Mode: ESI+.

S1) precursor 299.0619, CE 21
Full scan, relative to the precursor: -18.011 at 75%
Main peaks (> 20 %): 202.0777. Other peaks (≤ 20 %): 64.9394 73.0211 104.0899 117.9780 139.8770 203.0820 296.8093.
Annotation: Tentative composition C20H12OP+. May be an in-source fragment. It comes off at 24.9 min.

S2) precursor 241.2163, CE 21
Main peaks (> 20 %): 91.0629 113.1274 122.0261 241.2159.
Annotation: Tentative composition C15H29O2+. It comes off at 25.1 min.

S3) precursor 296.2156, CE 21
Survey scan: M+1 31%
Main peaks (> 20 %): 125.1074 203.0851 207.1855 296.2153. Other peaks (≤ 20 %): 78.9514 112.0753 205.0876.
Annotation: Not annotated. It comes off at 25.3 min.

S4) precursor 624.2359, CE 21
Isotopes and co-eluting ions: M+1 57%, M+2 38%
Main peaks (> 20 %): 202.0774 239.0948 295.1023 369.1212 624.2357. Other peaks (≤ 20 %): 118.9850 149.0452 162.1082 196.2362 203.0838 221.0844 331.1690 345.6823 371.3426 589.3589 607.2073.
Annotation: Unknown. It comes off at 25.3 min.

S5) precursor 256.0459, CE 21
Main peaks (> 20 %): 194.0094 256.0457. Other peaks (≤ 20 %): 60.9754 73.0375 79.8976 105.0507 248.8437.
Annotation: Tentative formulas, best first: C11H14NO2S2+ (35% of fragment height). The spectrum may be mixed. It comes off at 25.4 min.

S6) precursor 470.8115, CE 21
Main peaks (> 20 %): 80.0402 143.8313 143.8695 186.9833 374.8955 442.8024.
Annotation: Reads as inorganic or metal-containing ion. It comes off at 25.8 min.

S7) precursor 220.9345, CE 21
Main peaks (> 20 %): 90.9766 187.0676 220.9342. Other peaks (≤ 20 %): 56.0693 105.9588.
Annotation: Reads as inorganic or metal-containing ion. The spectrum may be mixed. It comes off at 25.9 min.

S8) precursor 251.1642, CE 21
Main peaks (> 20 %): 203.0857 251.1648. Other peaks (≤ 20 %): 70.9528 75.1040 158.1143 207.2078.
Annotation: Tentative composition C15H23O3+. The spectrum may be mixed. It comes off at 25.9 min.

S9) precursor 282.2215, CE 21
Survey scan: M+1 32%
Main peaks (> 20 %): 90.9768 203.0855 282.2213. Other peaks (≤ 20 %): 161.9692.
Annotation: Tentative composition C20H28N+. Much of the strong signal is not assigned to this ion. It comes off at 26.0 min.

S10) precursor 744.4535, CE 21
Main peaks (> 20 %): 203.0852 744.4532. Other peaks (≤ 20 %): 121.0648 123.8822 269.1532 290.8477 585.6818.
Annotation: Tentative formulas, best first: C38H66NO13+ (61% of fragment height). It comes off at 26.5 min.

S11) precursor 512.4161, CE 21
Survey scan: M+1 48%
Main peaks (> 20 %): 89.0598 [C4H9O2+] 133.0860 [C6H13O3+] 327.2010 [C14H31O8+] 512.4148 [C26H58NO8+ precursor]. Other peaks (≤ 20 %): 82.9367 110.9492 132.9021 192.9204 246.0219 257.2688 376.9947 396.9047.
Annotation: Tentative composition C26H58NO8+. It comes off at 26.8 min.
Structure candidates for C26H54O8 [M+NH4]+, most likely first: 42% Dodecylheptaglycol, CCCCCCCCCCCCOCCOCCOCCOCCOCCOCCOCCO | 58% something else

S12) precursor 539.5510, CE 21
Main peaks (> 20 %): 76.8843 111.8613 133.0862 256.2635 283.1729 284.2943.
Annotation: Tentative composition C34H71N2O2+. Much of the strong signal is not assigned to this ion. It comes off at 27.0 min.

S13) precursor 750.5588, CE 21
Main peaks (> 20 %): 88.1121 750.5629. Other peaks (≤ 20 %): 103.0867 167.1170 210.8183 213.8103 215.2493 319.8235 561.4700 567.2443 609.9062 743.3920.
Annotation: Not annotated. It comes off at 27.0 min.

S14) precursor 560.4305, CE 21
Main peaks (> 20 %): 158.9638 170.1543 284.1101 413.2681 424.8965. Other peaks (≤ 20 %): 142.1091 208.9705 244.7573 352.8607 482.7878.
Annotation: No annotation. It comes off at 27.6 min.

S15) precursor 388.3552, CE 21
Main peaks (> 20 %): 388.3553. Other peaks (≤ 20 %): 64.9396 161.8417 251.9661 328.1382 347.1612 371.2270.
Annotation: Composition C24H47NNaO+; not identified further. This ion alone may not settle the call. It comes off at 27.7 min.

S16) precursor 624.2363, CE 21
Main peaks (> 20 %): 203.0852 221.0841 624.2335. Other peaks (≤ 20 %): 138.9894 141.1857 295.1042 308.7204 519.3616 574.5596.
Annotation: No annotation. It comes off at 28.0 min.

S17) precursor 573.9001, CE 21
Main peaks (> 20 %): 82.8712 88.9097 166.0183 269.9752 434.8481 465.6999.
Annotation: Reads as inorganic or metal-containing ion. It comes off at 28.0 min.

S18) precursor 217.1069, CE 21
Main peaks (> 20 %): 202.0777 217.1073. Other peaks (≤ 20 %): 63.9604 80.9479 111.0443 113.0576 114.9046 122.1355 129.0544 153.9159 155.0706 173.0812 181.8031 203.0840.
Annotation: Tentative composition C10H17O5+. A better scan would help confirm this. It comes off at 28.1 min.

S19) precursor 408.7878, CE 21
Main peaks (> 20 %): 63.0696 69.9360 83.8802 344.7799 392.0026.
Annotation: Reads as inorganic or metal-containing ion. It comes off at 28.2 min.

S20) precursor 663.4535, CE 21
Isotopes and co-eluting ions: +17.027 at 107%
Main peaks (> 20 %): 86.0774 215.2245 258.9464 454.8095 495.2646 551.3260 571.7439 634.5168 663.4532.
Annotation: Tentative composition C42H64O4P+. It comes off at 28.2 min.

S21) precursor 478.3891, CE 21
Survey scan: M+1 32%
Main peaks (> 20 %): 88.1121 [C5H14N+]. Other peaks (≤ 20 %): 52.6984 54.9603 58.3776 58.5375 59.1767 60.3315 62.3543 92.7678 97.7373 109.3914 169.5164 178.5773 203.6937 245.3836.
Annotation: Tentative composition C29H52NO4+. A better scan would help confirm this. It comes off at 28.2 min.

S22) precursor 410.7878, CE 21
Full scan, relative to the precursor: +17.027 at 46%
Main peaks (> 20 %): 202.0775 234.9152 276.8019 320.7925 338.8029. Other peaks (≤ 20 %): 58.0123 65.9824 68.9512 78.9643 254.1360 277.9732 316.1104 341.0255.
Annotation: Reads as inorganic or metal-containing ion. It comes off at 28.3 min.

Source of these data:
Organism or sample type: Homo sapiens; human cytomegalovirus
Acquired on: Thermo Orbitrap Exploris 240
Study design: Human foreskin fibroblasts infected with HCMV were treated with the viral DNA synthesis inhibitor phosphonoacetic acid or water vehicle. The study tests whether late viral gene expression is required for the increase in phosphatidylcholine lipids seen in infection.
Method: positive mode, reversed phase C18
Time: 72 hours post infection
Strain: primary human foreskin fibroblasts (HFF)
Treatment: HCMV infection with vehicle (water)
Material: cultured primary fibroblast cells
Dataset: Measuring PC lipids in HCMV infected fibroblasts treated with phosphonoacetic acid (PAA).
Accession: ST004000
